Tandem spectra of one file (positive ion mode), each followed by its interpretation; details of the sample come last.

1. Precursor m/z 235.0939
[81.0701] 1404 <C6H9+ (C5H7NaO4 lost)> / [84.9600] 1617 / [111.0808] 4172 <C7H11O+ (C4H5NaO3 lost)> / [135.0807] 1577 <C9H11O+ (C2H5NaO3 lost)> /
[179.1074] 1471 / [181.0862] 1582 <C10H13O3+ (CH3NaO lost)> / [193.9299] 3842 / [199.0963] 3720 <C10H15O4+ (CHNa lost)> /
[211.9405] 1984 / [235.0938] 9999 <C11H16NaO4+ (precursor)>
Annotation: Best ion formula, uncertain: C11H16NaO4+. RT = 1.4 min.
Structure candidates for C11H16O4 [M+Na]+, most likely first: (3-methyl-6-oxo-9-oxabicyclo[3.3.1]nonan-2-yl) acetate, CC(=O)OC1C(C)CC2OC1CCC2=O: 0.12; CC(=O)C=CC(=CC(C)OC(C)=O)CO (in silico): 0.04; not listed: 0.84

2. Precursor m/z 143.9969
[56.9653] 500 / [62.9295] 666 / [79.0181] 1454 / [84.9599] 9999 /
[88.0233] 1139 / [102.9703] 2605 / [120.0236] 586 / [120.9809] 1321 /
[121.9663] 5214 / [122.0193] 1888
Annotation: Likely inorganic or metal-containing ion. RT = 1.5 min

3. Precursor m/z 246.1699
[123.0805] 935 / [125.0600] 1760 <C7H9O2+ (C5H15NO2 lost)> / [137.0962] 885 <C9H13O+ (C3H11NO3 lost)> / [151.0755] 1164 <C9H11O2+ (C3H13NO2 lost)> /
[165.0913] 3906 <C10H13O2+ (C2H11NO2 lost)> / [183.1018] 9999 <C10H15O3+ (C2H9NO lost)> / [191.0593] 1048 / [193.0859] 1335 /
[211.0971] 1105 / [246.1705] 1393 <C12H24NO4+ (precursor)>
Annotation: Best ion formula, uncertain: C12H24NO4+. RT = 1.5 min

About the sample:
Organism: Homo sapiens
Mass spectrometer: Q Exactive
Clinical group: healthy
Method: C18 positive ESI, Q Exactive
Extract: ethanol-water (9:1)
Material: nasal cavity
Data set: Amerindians UrbanizationGradient
Tags: feces, urine, skin, urban
